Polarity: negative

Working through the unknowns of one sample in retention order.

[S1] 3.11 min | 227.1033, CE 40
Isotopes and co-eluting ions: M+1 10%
70.0286:2 80.9640:2 82.0286:17(C4H4NO- (loss of C6H11NO3)) 84.0445:2 112.0389:6(C5H6NO2- (loss of C5H9NO2)) 116.0703:6(C5H10NO2- (loss of C5H5NO2)) 126.0005:7 126.0418:3 127.0863:13(C6H11N2O- (loss of C4H4O3)) 155.0820:3 155.1162:2 183.1128:75(C9H15N2O2- (loss of CO2)) 183.1464:2 227.1015:100(C10H15N2O4- (precursor))
[M-H]- of C10H16N2O4; probably Pyroglutamylvaline, CC(C)C(NC(=O)C1CCC(=O)N1)C(=O)O or a near isomer. This scan alone may not settle the call. (p = 0.71).
Ranked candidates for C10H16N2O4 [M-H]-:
Pyroglutamylvaline, CC(C)C(NC(=O)C1CCC(=O)N1)C(=O)O 71%
2-[(5-oxopyrrolidine-2-carbonyl)amino]pentanoic acid, CCCC(NC(=O)C1CCC(=O)N1)C(=O)O 4%
other 25%

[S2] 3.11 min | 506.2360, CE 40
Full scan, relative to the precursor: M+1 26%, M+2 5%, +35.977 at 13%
78.9579:11 88.0392:18(C3H6NO2-) 93.0439:5(C5H5N2-) 127.0498:13(C5H7N2O2-) 151.0858:5(C8H11N2O-) 164.0820:9(C8H10N3O-) 166.0608:36(C7H8N3O2-) 167.0451:7(C7H7N2O3-) 169.0977:6(C8H13N2O2-) 184.0719:49(C7H10N3O3-) 188.1183:4(C11H14N3-) 249.1351:10 279.1466:5(C18H19N2O-) 506.2341:100(C22H32N7O7- (precursor))
Ion C22H32N7O7-, likely [M-H]- of C22H33N7O7; structure open. (p = 0.80)

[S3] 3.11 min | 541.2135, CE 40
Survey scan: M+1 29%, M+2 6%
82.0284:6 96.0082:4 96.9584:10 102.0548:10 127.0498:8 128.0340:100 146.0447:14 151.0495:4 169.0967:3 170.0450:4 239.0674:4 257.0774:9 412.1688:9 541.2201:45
Small ions: 128.0340 C5H6NO3-, 102.0548 C4H8NO2-.

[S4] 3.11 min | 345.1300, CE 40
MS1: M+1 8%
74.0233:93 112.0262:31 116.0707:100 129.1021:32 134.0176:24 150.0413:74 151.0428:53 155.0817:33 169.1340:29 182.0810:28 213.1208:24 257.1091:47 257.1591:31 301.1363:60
Losses from the precursor: CO2 to 301.1363. Formula candidates: C14H21N2O8- (86% of fragment height). If right, neutral C14H22N2O8, [M-H]-. Assuming C14H21N2O8-: assigned ions: 301.1363 C13H21N2O6-, 213.1208 C10H17N2O3-, 182.0810 C9H12NO3-, 169.1340 C9H17N2O-, 155.0817 C7H11N2O2-, 129.1021 C6H13N2O-, 116.0707 C5H10NO2-, 74.0233 C2H4NO2-.

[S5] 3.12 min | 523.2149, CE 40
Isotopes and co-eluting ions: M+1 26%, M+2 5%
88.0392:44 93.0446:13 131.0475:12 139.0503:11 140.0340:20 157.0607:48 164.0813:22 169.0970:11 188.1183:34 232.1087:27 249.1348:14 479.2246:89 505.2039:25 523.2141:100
Losses from the precursor: CO2 to 479.2246. Small ions: 140.0340 C6H6NO3-, 88.0392 C3H6NO2-.

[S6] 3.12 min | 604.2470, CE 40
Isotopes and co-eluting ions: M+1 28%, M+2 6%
82.0291:15(C4H4NO-) 96.9590:28 127.0500:62(C5H7N2O2-) 128.0345:26(C5H6NO3-) 130.0852:15(C6H12NO2-) 141.1031:11(C7H13N2O-) 184.0719:57(C7H10N3O3-) 197.1289:57(C10H17N2O2-) 241.1191:100(C11H17N2O4-) 246.1077:25(C9H16N3O5-) 339.1203:16 344.1093:11(C13H18N3O8-) 586.2366:66 604.2473:53(C24H38N5O13- (precursor))
Ion C24H38N5O13-, likely [M-H]- of C24H39N5O13; structure open. This scan alone may not settle the call. (p = 0.92)

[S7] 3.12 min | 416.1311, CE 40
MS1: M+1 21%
86.0234:6(C3H4NO2-) 87.0077:9(C3H3O3-) 102.0548:17(C4H8NO2-) 114.0544:6(C5H8NO2-) 116.9282:5 128.0341:100(C5H6NO3-) 140.0344:27(C6H6NO3-) 146.0448:29(C5H8NO4-) 214.0272:13 214.0781:7 257.0768:5(C10H13N2O6- (loss of C6H9NO4)) 287.0897:7 398.1215:11 416.1264:58(C16H22N3O10- (precursor))
Ion C16H22N3O10-, likely [M-H]- of C16H23N3O10; structure open. (p = 0.83)

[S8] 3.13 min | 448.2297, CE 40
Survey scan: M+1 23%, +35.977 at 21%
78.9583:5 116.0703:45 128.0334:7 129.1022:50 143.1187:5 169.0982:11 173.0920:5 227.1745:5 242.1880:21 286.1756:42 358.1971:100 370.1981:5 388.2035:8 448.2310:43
Losses from the precursor: C6H10O5 to 286.1756. Small ions: 116.0703 C5H10NO2-. Formula candidates: C19H34N3O9- (93% of fragment height).

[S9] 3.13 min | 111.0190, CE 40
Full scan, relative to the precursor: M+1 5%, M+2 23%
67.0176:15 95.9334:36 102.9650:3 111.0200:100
Reads as inorganic or metal-containing ion. This scan alone may not settle the call. (p = 0.78)

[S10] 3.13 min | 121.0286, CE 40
53.0154:1 93.0329:1(C6H5O- (loss of CO)) 121.0282:100(C7H5O2- (precursor))
Ion C7H5O2-, likely [M-H]- of C7H6O2; structure open. This scan alone may not settle the call. (p = 0.93).
Ranked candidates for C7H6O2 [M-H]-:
4-hydroxybenzaldehyde, O=Cc1ccc(O)cc1 30%
3-Hydroxybenzaldehyde, O=Cc1cccc(O)c1 19%
3-(hydroxymethylidene)cyclopenta-1,4-diene-1-carbaldehyde, O=CC1=CC(=CO)C=C1 17%
other 34%

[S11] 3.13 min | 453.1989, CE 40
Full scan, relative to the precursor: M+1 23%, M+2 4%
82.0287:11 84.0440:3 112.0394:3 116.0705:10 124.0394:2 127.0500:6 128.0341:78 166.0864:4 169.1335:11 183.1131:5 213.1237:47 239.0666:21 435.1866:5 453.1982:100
Probably not a sample metabolite as such: magnesium adduct ion, MgC18H36NO8Cl-. (p = 0.52)

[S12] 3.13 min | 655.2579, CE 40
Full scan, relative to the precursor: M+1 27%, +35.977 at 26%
102.0546:21(C4H8NO2-) 127.0501:49(C5H7N2O2-) 128.0341:100(C5H6NO3-) 146.0443:21(C5H8NO4-) 152.0709:24(C8H10NO2-) 153.0652:22(C7H9N2O2-) 171.0758:25(C7H11N2O3-) 195.1122:12(C10H15N2O2-) 196.0601:14 256.1293:12 330.1294:11 526.2103:19(C22H32N5O10- (loss of C5H7NO3)) 637.2482:12 655.2558:99(C27H39N6O13- (precursor))
Ion C27H39N6O13-, likely [M-H]- of C27H40N6O13; structure open. (p = 0.82).
Ranked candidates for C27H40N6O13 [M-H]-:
CC(C)C(NC(=O)C(CC(=O)O)NC(=O)C1CCC(=O)N1)C(=O)N1CCCC1C(=O)NC(CO)C(=O)NC(CCC(=O)O)C(=O)O (in silico) 11%
other 89%

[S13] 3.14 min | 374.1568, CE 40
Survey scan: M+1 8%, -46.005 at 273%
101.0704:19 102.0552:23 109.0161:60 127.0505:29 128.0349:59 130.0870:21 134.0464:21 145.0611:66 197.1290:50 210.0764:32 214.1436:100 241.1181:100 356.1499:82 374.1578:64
Small ions: 130.0870 C6H12NO2-, 102.0552 C4H8NO2-, 101.0704 C4H9N2O-.

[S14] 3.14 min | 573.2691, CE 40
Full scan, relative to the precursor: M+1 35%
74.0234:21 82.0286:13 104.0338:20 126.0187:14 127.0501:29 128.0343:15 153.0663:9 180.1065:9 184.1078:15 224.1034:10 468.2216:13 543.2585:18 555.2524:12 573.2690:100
Losses from the precursor: H2O to 555.2524. Small ions: 128.0343 C5H6NO3-, 126.0187 C5H4NO3-, 104.0338 C3H6NO3-, 74.0234 C2H4NO2-. Commonly read as 74.0234 (glycinate), though other structures fit.

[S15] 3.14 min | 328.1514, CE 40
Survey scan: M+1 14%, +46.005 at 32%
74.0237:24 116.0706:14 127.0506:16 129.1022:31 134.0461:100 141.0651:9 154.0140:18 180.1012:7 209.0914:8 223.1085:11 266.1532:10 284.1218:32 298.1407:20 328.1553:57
Losses from the precursor: CH2O to 298.1407. Formula candidates: C14H22N3O6- (96% of fragment height). If right, neutral C14H23N3O6, [M-H]-. Assuming C14H22N3O6-: fragments: 298.1407 C13H20N3O5-, 284.1218 C12H18N3O5-, 223.1085 C11H15N2O3-, 209.0914 C10H13N2O3-, 180.1012 C10H14NO2-, 154.0140 C6H4NO4-, 141.0651 C6H9N2O2-, 134.0461 C4H8NO4-, 129.1022 C6H13N2O-, 127.0506 C5H7N2O2-, 116.0706 C5H10NO2-, 74.0237 C2H4NO2-.

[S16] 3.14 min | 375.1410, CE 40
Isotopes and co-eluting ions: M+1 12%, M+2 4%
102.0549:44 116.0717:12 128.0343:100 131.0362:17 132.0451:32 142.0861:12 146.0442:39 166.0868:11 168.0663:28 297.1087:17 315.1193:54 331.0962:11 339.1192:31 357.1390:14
Losses from the precursor: 2 H2O to 339.1192, C2H4O2 to 315.1193. Small ions: 128.0343 C5H6NO3-, 116.0717 C5H10NO2-, 102.0549 C4H8NO2-. Formula candidates: C15H23N2O9- (92% of fragment height).

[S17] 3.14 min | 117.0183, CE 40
71.0492:9 73.0283:100(C3H5O2- (loss of CO2)) 99.0076:11(C4H3O3- (loss of H2O)) 99.9245:56 100.9244:3 117.0181:29(C4H5O4- (precursor))
[M-H]- of C4H6O4; best candidate, uncertain: Succinic acid, O=C(O)CCC(=O)O. (p = 0.65) The spectrum may be mixed.
Ranked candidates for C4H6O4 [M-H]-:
Succinic acid, O=C(O)CCC(=O)O 65%
other 35%

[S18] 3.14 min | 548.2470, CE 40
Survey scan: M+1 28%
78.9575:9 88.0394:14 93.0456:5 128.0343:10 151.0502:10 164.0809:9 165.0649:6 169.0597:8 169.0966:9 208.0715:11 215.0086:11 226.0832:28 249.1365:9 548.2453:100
Small ions: 128.0343 C5H6NO3-, 88.0394 C3H6NO2-.

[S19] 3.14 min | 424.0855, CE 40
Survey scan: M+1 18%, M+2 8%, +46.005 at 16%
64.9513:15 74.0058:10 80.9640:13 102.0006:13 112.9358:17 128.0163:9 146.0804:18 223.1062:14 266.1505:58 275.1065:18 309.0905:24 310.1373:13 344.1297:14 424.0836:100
Small ions: 146.0804 C6H12NO3-. Formula candidates: C14H22N3O8S2- (91% of fragment height).

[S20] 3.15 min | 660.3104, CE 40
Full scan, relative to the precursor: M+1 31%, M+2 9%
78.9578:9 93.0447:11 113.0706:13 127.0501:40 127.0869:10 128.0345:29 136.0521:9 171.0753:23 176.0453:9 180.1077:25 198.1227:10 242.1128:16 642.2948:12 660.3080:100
Losses from the precursor: H2O to 642.2948. Small ions: 128.0345 C5H6NO3-, 93.0447 C5H5N2-.

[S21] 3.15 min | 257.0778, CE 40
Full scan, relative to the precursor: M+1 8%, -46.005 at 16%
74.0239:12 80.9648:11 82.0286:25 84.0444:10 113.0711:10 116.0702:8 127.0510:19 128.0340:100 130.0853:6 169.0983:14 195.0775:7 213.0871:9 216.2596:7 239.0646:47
The ion at 128.0340 would be the monomer if this is a proton-bound dimer. Losses from the precursor: H2O to 239.0646, C5H7NO3 to 128.0340. Formula candidates: C10H13N2O6- (74% of fragment height). Assuming C10H13N2O6-: peaks explained: 239.0646 C10H11N2O5-, 213.0871 C9H13N2O4-, 128.0340 C5H6NO3-, 127.0510 C5H7N2O2-, 116.0702 C5H10NO2-, 113.0711 C5H9N2O-, 84.0444 C4H6NO-, 82.0286 C4H4NO-, 74.0239 C2H4NO2-.

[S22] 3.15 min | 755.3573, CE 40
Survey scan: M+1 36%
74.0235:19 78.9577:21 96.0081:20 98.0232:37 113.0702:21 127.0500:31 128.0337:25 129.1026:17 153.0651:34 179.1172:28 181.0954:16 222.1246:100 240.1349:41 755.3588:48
Small ions: 96.0081 C4H2NO2-, 74.0235 C2H4NO2-. Commonly read as 74.0235 (glycinate), though other structures fit.

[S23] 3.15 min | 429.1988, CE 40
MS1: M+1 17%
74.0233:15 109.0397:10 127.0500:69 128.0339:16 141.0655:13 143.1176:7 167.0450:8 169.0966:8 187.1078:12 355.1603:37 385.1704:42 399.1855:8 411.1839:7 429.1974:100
Losses from the precursor: H2O to 411.1839, CH2O to 399.1855. Small ions: 128.0339 C5H6NO3-, 74.0233 C2H4NO2-. Commonly read as 74.0233 (glycinate), though other structures fit. Formula candidates: C18H29N4O8- (100% of fragment height).

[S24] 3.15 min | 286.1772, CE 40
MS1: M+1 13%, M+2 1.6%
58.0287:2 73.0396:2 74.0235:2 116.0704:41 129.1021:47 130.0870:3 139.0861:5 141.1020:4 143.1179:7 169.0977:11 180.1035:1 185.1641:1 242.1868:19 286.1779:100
Losses from the precursor: CO2 to 242.1868. Formula candidates: C13H24N3O4- (91% of fragment height). If right, neutral C13H25N3O4, [M-H]-. Assuming C13H24N3O4-: fragments: 242.1868 C12H24N3O2-, 169.0977 C8H13N2O2-, 143.1179 C7H15N2O-, 141.1020 C7H13N2O-, 139.0861 C7H11N2O-, 130.0870 C6H12NO2-, 129.1021 C6H13N2O-, 116.0704 C5H10NO2-, 74.0235 C2H4NO2-.

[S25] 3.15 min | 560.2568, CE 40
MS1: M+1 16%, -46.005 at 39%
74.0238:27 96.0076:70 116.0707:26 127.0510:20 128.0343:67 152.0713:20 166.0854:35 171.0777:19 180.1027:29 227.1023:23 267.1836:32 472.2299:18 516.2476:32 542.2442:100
Losses from the precursor: H2O to 542.2442. Small ions: 152.0713 C8H10NO2-, 128.0343 C5H6NO3-, 116.0707 C5H10NO2-, 74.0238 C2H4NO2-. Commonly read as 74.0238 (glycinate), though other structures fit. Formula candidates: C29H36F2N3O6- (96% of fragment height); C28H38N3O9- (93% of fragment height).

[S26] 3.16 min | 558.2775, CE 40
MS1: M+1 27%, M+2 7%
73.0396:9(C2H5N2O-) 74.0234:11(C2H4NO2-) 114.0553:7(C5H8NO2-) 127.0506:12(C5H7N2O2-) 127.0861:15(C6H11N2O-) 128.0340:24(C5H6NO3-) 153.1025:8(C8H13N2O-) 171.0767:37(C7H11N2O3-) 180.1022:37(C10H14NO2-) 184.0726:7 223.1077:8(C11H15N2O3-) 351.2014:6 514.2502:32(C22H36N5O9- (loss of C2H4O)) 558.2766:100(C24H40N5O10- (precursor))
Ion C24H40N5O10-, likely [M-H]- of C24H41N5O10; structure open. Class: Polypeptides. (p = 0.90)

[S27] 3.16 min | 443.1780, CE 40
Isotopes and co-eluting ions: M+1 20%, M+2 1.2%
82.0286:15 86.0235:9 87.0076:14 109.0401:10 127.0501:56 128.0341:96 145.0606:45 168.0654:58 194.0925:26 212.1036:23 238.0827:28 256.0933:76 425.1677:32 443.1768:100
Probably not a sample metabolite as such: magnesium adduct ion, MgC16H34NO9Cl-. (p = 0.53)

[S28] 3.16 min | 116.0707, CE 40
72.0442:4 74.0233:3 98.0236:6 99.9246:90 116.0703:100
Ion C5H10NO2-, likely [M-H]- of C5H11NO2; structure open. The spectrum may be mixed.

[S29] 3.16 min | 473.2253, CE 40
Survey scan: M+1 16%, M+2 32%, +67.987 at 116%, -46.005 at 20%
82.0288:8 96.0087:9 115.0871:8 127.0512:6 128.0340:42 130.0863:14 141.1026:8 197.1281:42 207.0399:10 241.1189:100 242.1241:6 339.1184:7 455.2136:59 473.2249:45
Losses from the precursor: H2O to 455.2136. Small ions: 128.0340 C5H6NO3-, 115.0871 C5H11N2O-, 96.0087 C4H2NO2-. Formula candidates: C20H33N4O9- (94% of fragment height); C25H33N2O7- (94% of fragment height).
